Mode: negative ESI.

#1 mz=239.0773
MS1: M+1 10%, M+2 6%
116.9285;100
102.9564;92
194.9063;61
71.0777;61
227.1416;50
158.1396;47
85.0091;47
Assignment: Best ion formula, uncertain: C8H15O8-. This scan alone may not settle the call. Much of the strong signal is not assigned to this ion. Retention time: 7.9 min. Collision energy 35.

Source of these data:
Organism or sample type: Homo sapiens
MS platform: Thermo Fusion Tribrid Orbitrap
Preparation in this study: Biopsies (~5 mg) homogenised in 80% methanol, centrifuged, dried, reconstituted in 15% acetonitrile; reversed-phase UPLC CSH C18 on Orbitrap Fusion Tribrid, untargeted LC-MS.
Treatment: before FMT-AID
Clinical group: ulcerative colitis
Material: colon biopsy
Sample: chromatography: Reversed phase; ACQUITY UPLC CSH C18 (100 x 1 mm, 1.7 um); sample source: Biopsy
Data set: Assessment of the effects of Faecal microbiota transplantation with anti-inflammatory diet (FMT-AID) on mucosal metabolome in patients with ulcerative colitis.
